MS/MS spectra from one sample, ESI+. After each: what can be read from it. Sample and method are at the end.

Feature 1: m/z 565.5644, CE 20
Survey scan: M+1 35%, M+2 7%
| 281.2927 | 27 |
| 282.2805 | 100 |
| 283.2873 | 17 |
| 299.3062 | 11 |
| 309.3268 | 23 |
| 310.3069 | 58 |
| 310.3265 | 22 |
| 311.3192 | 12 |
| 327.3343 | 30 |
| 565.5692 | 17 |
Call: Likely N-[2-(hexadecanoylamino)ethyl]octadecanamide, CCCCCCCCCCCCCCCCCC(=O)NCCNC(=O)CCCCCCCCCCCCCCC or a close isomer (C36H72N2O2, [M+H]+). Likely class: Fatty Acyls. A better scan would help confirm this. Confidence 0.74. Elutes at 5.2 min.
Annotated peaks: 565.5692 = precursor; 309.3268 = C20H41N2+; 299.3062 = C18H39N2O+; 282.2805 = C18H36NO+
Chance of each structure for C36H72N2O2 [M+H]+: N-[2-(hexadecanoylamino)ethyl]octadecanamide, CCCCCCCCCCCCCCCCCC(=O)NCCNC(=O)CCCCCCCCCCCCCCC: 74%; something else: 26%

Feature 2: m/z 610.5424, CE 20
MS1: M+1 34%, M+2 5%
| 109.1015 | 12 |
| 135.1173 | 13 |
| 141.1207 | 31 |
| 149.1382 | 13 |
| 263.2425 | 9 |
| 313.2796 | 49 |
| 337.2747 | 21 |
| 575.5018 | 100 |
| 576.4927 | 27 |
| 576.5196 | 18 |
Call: Fragments with one fitting formula: 135.1173 C10H15+, 109.1015 C8H13+. Elutes at 5.2 min.

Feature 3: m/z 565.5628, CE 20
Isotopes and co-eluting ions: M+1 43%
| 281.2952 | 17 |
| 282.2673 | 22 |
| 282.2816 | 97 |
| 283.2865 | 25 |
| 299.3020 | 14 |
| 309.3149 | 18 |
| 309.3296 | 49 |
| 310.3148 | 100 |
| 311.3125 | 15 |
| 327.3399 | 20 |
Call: Ion formula C36H73N2O2+; adduct and structure open. A better scan would help confirm this. Elutes at 5.2 min.

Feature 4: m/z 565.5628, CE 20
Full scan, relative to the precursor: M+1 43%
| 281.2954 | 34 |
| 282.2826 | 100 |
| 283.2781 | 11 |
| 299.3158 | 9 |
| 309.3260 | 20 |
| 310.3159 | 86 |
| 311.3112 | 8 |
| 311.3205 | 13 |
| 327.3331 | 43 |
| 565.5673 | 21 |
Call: Ion formula C36H73N2O2+; adduct and structure open. A better scan would help confirm this. Much of the strong signal is not assigned to this ion. Elutes at 5.2 min.

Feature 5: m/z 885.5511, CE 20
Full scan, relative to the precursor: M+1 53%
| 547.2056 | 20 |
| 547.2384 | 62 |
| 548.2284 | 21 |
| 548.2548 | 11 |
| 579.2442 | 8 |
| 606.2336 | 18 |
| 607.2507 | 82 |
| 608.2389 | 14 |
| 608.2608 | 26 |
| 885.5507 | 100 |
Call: Best ion formula, uncertain: C55H73N4O6+. A better scan would help confirm this. Elutes at 5.2 min.

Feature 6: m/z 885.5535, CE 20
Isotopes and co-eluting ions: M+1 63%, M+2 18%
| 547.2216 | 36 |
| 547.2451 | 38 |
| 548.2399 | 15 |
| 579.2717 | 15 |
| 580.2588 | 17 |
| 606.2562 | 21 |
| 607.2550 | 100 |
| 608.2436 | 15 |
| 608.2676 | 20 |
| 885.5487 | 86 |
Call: Ion C55H73N4O6+, likely [M+H]+ of C55H72N4O6; structure open. Confidence 0.79. Elutes at 5.2 min.
Annotated peaks: 885.5487 = precursor; 607.2550 = C35H35N4O6+; 579.2717 = C37H39O6+; 548.2399 = C33H32N4O4+•; 547.2451 = C36H35O5+; 547.2216 = C34H31N2O5+
Chance of each structure for C55H72N4O6 [M+H]+: C=CC1=C(C)C2=NC1=CC1=NC(=C(CC)C1=CO)C=c1[nH]c3c(c1C)C(=O)C(C(=O)OC)C=3C1=NC(=C2)C(C)C1CCC(=O)OCC=C(C)CCCC(C)CCCC(C)CCCC(C)C: 10%; something else: 90%

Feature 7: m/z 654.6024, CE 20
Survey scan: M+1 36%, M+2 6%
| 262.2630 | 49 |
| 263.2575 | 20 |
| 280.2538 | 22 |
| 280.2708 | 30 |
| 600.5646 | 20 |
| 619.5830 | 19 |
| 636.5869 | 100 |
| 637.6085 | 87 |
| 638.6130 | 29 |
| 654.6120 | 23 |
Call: Best ion formula, uncertain: C40H80NO5+. A better scan would help confirm this. Elutes at 5.2 min.

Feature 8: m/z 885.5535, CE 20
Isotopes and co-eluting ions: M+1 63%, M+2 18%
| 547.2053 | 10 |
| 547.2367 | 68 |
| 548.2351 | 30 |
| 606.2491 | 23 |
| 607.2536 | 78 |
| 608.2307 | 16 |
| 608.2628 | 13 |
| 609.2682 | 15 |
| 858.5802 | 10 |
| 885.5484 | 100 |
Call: Ion C55H73N4O6+, likely [M+H]+ of C55H72N4O6; structure open. Likely class: Tetrapyrroles and derivatives. Confidence 0.85. Elutes at 5.2 min.
Annotated peaks: 885.5484 = precursor; 609.2682 = C35H37N4O6+; 608.2628 = C35H36N4O6+•; 607.2536 = C35H35N4O6+; 606.2491 = C35H34N4O6+•; 547.2367 = C33H31N4O4+
Chance of each structure for C55H72N4O6 [M+H]+: C=CC1=C(C)C2=NC1=CC1=NC(=C(CC)C1=CO)C=c1[nH]c3c(c1C)C(=O)C(C(=O)OC)C=3C1=NC(=C2)C(C)C1CCC(=O)OCC=C(C)CCCC(C)CCCC(C)CCCC(C)C: 30%; C=CC1=C(C)C2=NC1=CC1=NC(=CC3=NC4=C(C5=NC(=C2)C(C)C5CCC(=O)OCC=C(C)CCCC(C)CCCC(C)CCCC(C)C)C(O)(C(=O)OC)C(=O)C4=C3C)C(CC)=C1C: 7%; C=CC1=C2C=C3N=C(C=c4[nH]c5c(c4C)C(=O)C(C(=O)OC)C=5C4=NC(=CC(=N2)C1=CO)C(C)C4CCC(=O)OCC=C(C)CCCC(C)CCCC(C)CCCC(C)C)C(CC)=C3C: 4%; something else: 59%

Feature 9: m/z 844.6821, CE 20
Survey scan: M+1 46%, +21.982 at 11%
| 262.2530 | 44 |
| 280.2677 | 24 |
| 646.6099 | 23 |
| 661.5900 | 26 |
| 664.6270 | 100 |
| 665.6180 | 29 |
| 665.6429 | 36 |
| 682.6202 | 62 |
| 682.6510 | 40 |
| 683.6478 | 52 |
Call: Ion C48H94NO10+, likely [M+H]+ of C48H93NO10; structure open. A better scan would help confirm this. Confidence 0.86. Elutes at 5.2 min.
Annotated peaks: 682.6510 = C46H84NO2+; 665.6429 = C43H85O4+; 664.6270 = C42H82NO4+; 646.6099 = C42H80NO3+; 262.2530 = C18H32N+

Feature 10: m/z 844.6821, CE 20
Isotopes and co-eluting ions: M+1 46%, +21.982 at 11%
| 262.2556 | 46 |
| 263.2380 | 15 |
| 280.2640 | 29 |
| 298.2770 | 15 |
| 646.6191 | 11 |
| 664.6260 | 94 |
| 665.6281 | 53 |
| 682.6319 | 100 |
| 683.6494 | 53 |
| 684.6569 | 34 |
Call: Ion C48H94NO10+, likely [M+H]+ of C48H93NO10; structure open. Likely class: Sphingolipids. A better scan would help confirm this. Confidence 0.92. Elutes at 5.2 min.
Annotated peaks: 682.6319 = C42H84NO5+; 664.6260 = C42H82NO4+; 280.2640 = C18H34NO+; 263.2380 = C18H31O+

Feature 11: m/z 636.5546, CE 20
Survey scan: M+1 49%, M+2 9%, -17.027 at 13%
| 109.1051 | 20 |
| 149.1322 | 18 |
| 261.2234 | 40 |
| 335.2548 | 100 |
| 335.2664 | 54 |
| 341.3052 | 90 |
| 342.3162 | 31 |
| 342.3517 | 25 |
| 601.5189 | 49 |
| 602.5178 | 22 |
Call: Ion formula C39H74NO5+; adduct and structure open. A better scan would help confirm this. Elutes at 5.2 min.

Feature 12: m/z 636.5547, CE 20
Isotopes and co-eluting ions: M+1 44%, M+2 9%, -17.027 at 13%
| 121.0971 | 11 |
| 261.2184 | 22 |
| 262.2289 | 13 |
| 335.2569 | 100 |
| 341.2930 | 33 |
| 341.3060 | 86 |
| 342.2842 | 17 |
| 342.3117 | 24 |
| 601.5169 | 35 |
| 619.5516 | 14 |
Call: Ion formula C39H74NO5+; adduct and structure open. A better scan would help confirm this. Confidence 0.94. Elutes at 5.3 min.
Annotated peaks: 619.5516 = C39H73NO4+•; 601.5169 = C39H69O4+; 341.3060 = C21H41O3+; 335.2569 = C21H35O3+; 262.2289 = C18H30O+•

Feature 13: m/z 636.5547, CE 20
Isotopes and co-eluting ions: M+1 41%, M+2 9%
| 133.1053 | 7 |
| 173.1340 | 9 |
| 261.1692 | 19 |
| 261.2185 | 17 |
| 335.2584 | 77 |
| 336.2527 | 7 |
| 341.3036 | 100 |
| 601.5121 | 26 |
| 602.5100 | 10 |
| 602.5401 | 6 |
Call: Ion C39H74NO5+, likely [M+NH4]+ of C39H70O5; structure open. A better scan would help confirm this. Confidence 0.93. Elutes at 5.3 min.
Annotated peaks: 341.3036 = C21H41O3+; 336.2527 = C20H34NO3+; 335.2584 = C21H35O3+; 261.1692 = C13H25O5+

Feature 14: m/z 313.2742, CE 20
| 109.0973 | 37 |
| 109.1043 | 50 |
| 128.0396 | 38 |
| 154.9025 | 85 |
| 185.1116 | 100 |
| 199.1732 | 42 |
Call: Ion formula C19H37O3+; adduct and structure open. May be an in-source fragment. Much of the strong signal is not assigned to this ion. Elutes at 5.3 min.

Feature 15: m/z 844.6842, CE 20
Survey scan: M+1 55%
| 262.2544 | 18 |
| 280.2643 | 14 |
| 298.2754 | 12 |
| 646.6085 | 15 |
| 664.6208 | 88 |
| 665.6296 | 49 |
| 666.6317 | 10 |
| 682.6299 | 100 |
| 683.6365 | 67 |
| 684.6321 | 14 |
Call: Ion formula C48H94NO10+; adduct and structure open. Likely class: Sphingolipids. Confidence 0.98. Elutes at 5.3 min.
Annotated peaks: 683.6365 = C46H83O3+; 664.6208 = C42H82NO4+; 298.2754 = C18H36NO2+; 280.2643 = C18H34NO+; 262.2544 = C18H32N+

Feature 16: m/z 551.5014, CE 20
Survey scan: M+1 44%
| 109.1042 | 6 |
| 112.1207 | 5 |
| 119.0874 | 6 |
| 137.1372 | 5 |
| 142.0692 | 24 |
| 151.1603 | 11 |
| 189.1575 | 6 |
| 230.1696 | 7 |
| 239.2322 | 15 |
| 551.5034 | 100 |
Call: Ion formula C35H67O4+; adduct and structure open. A better scan would help confirm this. Elutes at 5.3 min.

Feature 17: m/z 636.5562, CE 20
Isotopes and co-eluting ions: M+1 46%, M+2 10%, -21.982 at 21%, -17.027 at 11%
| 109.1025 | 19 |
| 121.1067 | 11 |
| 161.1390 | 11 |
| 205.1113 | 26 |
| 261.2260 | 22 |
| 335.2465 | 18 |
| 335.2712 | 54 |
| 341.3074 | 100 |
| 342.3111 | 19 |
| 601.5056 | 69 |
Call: Ion formula C39H74NO5+; adduct and structure open. A better scan would help confirm this. Elutes at 5.3 min.

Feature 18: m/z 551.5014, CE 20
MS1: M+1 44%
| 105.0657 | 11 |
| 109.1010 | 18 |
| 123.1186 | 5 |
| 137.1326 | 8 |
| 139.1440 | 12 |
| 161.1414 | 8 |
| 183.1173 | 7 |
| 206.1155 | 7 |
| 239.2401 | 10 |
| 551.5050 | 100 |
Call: Best ion formula, uncertain: C35H67O4+. A better scan would help confirm this. Elutes at 5.3 min.

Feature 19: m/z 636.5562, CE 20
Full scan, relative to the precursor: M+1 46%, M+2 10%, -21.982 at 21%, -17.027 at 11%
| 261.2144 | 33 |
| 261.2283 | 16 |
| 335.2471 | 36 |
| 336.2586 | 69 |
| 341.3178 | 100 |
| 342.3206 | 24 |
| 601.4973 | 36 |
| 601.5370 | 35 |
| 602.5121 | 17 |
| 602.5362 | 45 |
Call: Ion formula C39H74NO5+; adduct and structure open. A better scan would help confirm this. Elutes at 5.3 min.

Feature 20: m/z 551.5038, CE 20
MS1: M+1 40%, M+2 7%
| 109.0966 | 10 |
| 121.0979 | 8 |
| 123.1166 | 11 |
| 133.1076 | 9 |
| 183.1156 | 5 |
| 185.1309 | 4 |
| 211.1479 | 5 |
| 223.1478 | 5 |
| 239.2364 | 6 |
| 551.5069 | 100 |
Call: Best ion formula, uncertain: C35H67O4+. A better scan would help confirm this. Elutes at 5.3 min.

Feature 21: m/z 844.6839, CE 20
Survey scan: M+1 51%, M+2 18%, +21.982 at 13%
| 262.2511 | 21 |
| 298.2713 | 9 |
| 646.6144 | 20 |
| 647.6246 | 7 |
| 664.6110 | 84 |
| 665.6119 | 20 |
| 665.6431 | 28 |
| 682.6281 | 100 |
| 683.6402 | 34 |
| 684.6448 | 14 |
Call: Ion C48H94NO10+, likely [M+H]+ of C48H93NO10; structure open. Likely class: Sphingolipids. A better scan would help confirm this. Confidence 0.92. Elutes at 5.3 min.
Annotated peaks: 682.6281 = C46H82O3+•; 665.6431 = C43H85O4+; 646.6144 = C42H80NO3+

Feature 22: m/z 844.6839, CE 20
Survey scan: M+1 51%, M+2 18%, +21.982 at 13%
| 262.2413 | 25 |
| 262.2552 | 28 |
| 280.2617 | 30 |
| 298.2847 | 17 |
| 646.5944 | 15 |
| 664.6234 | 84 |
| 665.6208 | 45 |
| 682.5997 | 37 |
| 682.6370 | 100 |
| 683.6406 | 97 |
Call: Ion C48H94NO10+, likely [M+H]+ of C48H93NO10; structure open. Confidence 0.74. Elutes at 5.4 min.
Annotated peaks: 682.6370 = C42H84NO5+; 682.5997 = C41H80NO6+; 665.6208 = C46H81O2+; 664.6234 = C42H82NO4+

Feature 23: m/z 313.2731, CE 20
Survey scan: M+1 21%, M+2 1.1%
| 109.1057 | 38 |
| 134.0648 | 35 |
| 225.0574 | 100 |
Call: Ion formula C19H37O3+; adduct and structure open. May be an in-source fragment. Much of the strong signal is not assigned to this ion. Elutes at 5.4 min.

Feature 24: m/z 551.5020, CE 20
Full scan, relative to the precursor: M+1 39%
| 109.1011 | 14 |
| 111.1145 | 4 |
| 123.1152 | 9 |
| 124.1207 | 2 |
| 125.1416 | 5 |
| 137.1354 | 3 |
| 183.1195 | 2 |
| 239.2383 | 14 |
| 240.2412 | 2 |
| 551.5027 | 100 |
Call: Best ion formula, uncertain: C35H67O4+. Elutes at 5.4 min.

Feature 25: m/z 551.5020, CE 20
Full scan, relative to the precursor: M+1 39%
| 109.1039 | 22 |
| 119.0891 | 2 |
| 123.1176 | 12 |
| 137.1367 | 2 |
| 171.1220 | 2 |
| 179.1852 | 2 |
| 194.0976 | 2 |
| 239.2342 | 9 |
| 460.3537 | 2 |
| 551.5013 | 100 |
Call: Ion formula C35H67O4+; adduct and structure open. A better scan would help confirm this. Elutes at 5.4 min.

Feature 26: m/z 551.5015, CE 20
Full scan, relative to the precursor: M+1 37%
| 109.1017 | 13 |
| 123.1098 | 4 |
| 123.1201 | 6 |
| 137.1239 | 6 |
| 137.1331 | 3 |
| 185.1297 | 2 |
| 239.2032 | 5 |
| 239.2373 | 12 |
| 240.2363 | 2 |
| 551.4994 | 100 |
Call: Fragments with one fitting formula: 137.1331 C10H17+, 109.1017 C8H13+. Elutes at 5.4 min.

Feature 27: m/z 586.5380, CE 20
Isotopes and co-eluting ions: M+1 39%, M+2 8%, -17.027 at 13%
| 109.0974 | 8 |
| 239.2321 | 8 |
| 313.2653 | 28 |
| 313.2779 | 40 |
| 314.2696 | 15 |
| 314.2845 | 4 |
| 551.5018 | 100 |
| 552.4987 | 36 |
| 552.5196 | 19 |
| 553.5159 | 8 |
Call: Ion formula C35H72NO5+; adduct and structure open. Likely class: Glycerolipids. A better scan would help confirm this. Confidence 0.98. Elutes at 5.4 min.
Annotated peaks: 552.4987 = C34H66NO4+; 551.5018 = C35H67O4+; 314.2845 = C22H36N+; 314.2696 = C18H36NO3+; 313.2779 = C22H35N+•

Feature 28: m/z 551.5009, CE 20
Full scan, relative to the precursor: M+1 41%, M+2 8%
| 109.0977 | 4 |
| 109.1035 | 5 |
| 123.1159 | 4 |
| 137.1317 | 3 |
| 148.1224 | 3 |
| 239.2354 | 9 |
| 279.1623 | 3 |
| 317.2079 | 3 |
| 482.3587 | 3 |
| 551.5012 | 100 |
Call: Best ion formula, uncertain: C35H67O4+. Elutes at 5.4 min.

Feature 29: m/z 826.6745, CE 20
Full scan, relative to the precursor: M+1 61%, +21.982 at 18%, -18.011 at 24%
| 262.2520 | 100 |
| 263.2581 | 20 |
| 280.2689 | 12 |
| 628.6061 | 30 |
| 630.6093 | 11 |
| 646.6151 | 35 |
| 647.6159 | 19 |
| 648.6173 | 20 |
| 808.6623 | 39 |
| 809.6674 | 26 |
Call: Tentatively the lipid HexCer 42:2;O3 (C48H91NO9, [M+H]+). Confidence 0.65. Elutes at 5.4 min.
Annotated peaks: 808.6623 = C48H90NO8+; 648.6173 = C46H80O+•; 647.6159 = C46H79O+; 646.6151 = C42H80NO3+; 630.6093 = C46H78+•; 628.6061 = C42H78NO2+; 262.2520 = C18H32N+

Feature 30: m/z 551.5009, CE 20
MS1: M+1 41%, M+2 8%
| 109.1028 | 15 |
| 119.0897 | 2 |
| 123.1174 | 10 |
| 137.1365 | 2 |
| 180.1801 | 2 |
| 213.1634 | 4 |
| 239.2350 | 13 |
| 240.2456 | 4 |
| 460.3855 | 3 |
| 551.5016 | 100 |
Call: Ion formula C35H67O4+; adduct and structure open. A better scan would help confirm this. Elutes at 5.4 min.

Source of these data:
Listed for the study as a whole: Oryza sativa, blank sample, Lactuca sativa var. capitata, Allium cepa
Instrument: Waters Xevo G2 Q-Tof
Sample metadata: organism: Prunus mume; tissue: fruit
Project: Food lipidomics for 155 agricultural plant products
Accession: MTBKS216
